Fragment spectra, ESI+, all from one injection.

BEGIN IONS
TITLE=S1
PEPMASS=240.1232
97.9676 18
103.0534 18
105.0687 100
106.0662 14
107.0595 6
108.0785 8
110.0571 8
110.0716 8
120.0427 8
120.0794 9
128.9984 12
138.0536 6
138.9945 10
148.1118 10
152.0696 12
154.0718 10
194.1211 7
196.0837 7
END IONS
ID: C12H18NO4+; most likely C12H17NO4 as [M+H]+. No structure assigned. A better scan would help confirm this. Estimated probability 0.81. Eluted at 4.3 min.
Peak formulas, by exact mass: m/z 152.0696 C8H10NO2+ (loss of C4H8O2); m/z 148.1118 C10H14N+ (loss of C2H4O4); m/z 138.0536 C7H8NO2+ (loss of C5H10O2); m/z 120.0794 C8H10N+ (loss of C4H8O4); m/z 120.0427 C7H6NO+ (loss of C5H12O3); m/z 108.0785 C7H10N+ (loss of C5H8O4); m/z 106.0662 C7H8N+ (loss of C5H10O4); m/z 105.0687 C8H9+ (loss of C4H9NO4); m/z 103.0534 C8H7+ (loss of C4H11NO4)
Chance of each structure for C12H17NO4 [M+H]+: CC1=C(C(=O)O)C(C(C)C)C(C(=O)O)=C(C)N1 (0.13); CCCC1C(C(=O)O)=C(C)NC(C)=C1C(=O)O (0.08); other (0.79)

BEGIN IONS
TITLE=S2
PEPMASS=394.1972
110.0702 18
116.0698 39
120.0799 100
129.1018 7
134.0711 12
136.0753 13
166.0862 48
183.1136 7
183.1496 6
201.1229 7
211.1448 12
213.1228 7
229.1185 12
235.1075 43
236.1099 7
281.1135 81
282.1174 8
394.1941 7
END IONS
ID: C19H28N3O6+; most likely C19H27N3O6 as [M+H]+. No structure assigned. Estimated probability 0.77. Eluted at 4.4 min.
Peak formulas, by exact mass: m/z 394.1941 precursor; m/z 235.1075 C12H15N2O3+ (loss of C7H13NO3); m/z 213.1228 C10H17N2O3+ (loss of C9H11NO3); m/z 201.1229 C9H17N2O3+ (loss of C10H11NO3); m/z 183.1496 C10H19N2O+; m/z 166.0862 C9H12NO2+; m/z 136.0753 C8H10NO+; m/z 134.0711 C7H8N3+; m/z 120.0799 C8H10N+; m/z 116.0698 C5H10NO2+; m/z 110.0702 C5H8N3+

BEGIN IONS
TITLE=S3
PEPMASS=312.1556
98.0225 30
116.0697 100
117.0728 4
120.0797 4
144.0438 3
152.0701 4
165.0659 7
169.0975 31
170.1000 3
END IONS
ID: C14H22N3O5+; most likely C14H21N3O5 as [M+H]+. No structure assigned. Estimated probability 0.76. Eluted at 4.3 min.
Peak formulas, by exact mass: m/z 169.0975 C8H13N2O2+ (loss of C6H9NO3); m/z 165.0659 C8H9N2O2+ (loss of C6H13NO3); m/z 120.0797 C8H10N+ (loss of C6H12N2O5); m/z 116.0697 C5H10NO2+ (loss of C9H12N2O3); m/z 98.0225 C4H4NO2+

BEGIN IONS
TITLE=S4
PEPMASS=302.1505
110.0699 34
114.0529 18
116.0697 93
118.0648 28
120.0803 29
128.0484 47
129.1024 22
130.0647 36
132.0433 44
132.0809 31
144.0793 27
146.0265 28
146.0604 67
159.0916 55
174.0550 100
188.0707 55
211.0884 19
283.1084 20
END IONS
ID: Tentatively trp-pro, NC(Cc1c[nH]c2ccccc12)C(=O)N1CCCC1C(=O)O or a related isomer (C16H19N3O3, [M+H]+). A better scan would help confirm this. Estimated probability 0.60. Eluted at 4.3 min.
Peak formulas, by exact mass: m/z 188.0707 C11H10NO2+ (loss of C5H10N2O); m/z 174.0550 C10H8NO2+ (loss of C6H12N2O); m/z 159.0916 C10H11N2+ (loss of C6H9NO3); m/z 146.0604 C9H8NO+ (loss of C7H12N2O2); m/z 144.0793 C10H10N+ (loss of C6H10N2O3); m/z 132.0809 C9H10N+ (loss of C7H10N2O3); m/z 132.0433 C8H6NO+ (loss of C8H14N2O2); m/z 130.0647 C9H8N+ (loss of C7H12N2O3); m/z 128.0484 C9H6N+ (loss of C7H14N2O3); m/z 120.0803 C8H10N+ (loss of C8H10N2O3); m/z 118.0648 C8H8N+ (loss of C8H12N2O3); m/z 116.0697 C5H10NO2+ (loss of C11H10N2O); m/z 114.0529 C5H8NO2+ (loss of C11H12N2O); m/z 110.0699 C5H8N3+ (loss of C11H12O3)
Chance of each structure for C16H19N3O3 [M+H]+: trp-pro, NC(Cc1c[nH]c2ccccc12)C(=O)N1CCCC1C(=O)O (0.60); other (0.40)

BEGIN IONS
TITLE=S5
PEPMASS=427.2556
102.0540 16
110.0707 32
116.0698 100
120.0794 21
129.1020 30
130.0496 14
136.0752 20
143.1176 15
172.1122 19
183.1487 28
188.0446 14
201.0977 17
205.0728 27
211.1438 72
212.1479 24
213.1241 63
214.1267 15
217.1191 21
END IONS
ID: C20H35N4O6+; most likely C20H34N4O6 as [M+H]+. No structure assigned. A better scan would help confirm this. Estimated probability 0.90. Eluted at 4.3 min.
Peak formulas, by exact mass: m/z 211.1438 C11H19N2O2+; m/z 201.0977 C7H13N4O3+; m/z 188.0446 C9H6N3O2+; m/z 183.1487 C10H19N2O+; m/z 172.1122 C12H14N+; m/z 143.1176 C7H15N2O+; m/z 136.0752 C8H10NO+; m/z 130.0496 C5H8NO3+; m/z 120.0794 C8H10N+; m/z 116.0698 C5H10NO2+; m/z 110.0707 C5H8N3+; m/z 102.0540 C4H8NO2+

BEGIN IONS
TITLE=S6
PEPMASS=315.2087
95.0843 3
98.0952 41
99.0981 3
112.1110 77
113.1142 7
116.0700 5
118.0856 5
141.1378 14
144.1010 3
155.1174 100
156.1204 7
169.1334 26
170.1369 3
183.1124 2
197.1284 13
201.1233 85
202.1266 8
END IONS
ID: The ion is C15H28N3O4+. The selected precursor is its M+1 isotope peak. Estimated probability 0.96. Eluted at 4.4 min.

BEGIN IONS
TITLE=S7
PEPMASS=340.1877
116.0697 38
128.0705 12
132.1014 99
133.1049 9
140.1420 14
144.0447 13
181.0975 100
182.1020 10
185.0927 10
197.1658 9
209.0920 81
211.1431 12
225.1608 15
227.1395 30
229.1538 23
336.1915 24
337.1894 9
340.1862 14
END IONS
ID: Tentative composition C16H26N3O5+. A better scan would help confirm this. Estimated probability 0.62. Eluted at 4.4 min.
Peak formulas, by exact mass: m/z 340.1862 precursor; m/z 229.1538 C11H21N2O3+ (loss of C5H5NO2); m/z 227.1395 C11H19N2O3+ (loss of C5H7NO2); m/z 225.1608 C12H21N2O2+ (loss of C4H5NO3); m/z 211.1431 C11H19N2O2+ (loss of C5H7NO3); m/z 209.0920 C10H13N2O3+ (loss of C6H13NO2); m/z 197.1658 C11H21N2O+ (loss of C5H5NO4); m/z 185.0927 C8H13N2O3+ (loss of C8H13NO2); m/z 181.0975 C9H13N2O2+ (loss of C7H13NO3); m/z 144.0447 C9H6NO+ (loss of C7H20N2O4); m/z 140.1420 C9H18N+; m/z 132.1014 C6H14NO2+; m/z 128.0705 C6H10NO2+; m/z 116.0697 C5H10NO2+

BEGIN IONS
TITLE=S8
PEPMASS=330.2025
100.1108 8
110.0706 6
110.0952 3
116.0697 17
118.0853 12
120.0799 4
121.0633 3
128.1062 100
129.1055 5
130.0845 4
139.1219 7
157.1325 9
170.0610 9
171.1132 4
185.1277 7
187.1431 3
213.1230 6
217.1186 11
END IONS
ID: Tentative composition C15H28N3O5+. Estimated probability 0.56. Eluted at 4.3 min.
Peak formulas, by exact mass: m/z 213.1230 C10H17N2O3+ (loss of C5H11NO2); m/z 185.1277 C9H17N2O2+ (loss of C6H11NO3); m/z 171.1132 C8H15N2O2+ (loss of C7H13NO3); m/z 170.0610 C11H8NO+ (loss of C4H20N2O4); m/z 157.1325 C8H17N2O+ (loss of C7H11NO4); m/z 139.1219 C8H15N2+ (loss of C7H13NO5); m/z 128.1062 C7H14NO+; m/z 118.0853 C5H12NO2+; m/z 116.0697 C5H10NO2+; m/z 110.0706 C5H8N3+; m/z 100.1108 C6H14N+

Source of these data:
Species: Photorhabdus or Xenorhabdus
Mass spectrometer: impact
Preparation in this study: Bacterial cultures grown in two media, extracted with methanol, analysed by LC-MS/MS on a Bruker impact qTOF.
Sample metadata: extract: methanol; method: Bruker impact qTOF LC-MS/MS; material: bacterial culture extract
Title: PhotoXeno Thai screen
Repository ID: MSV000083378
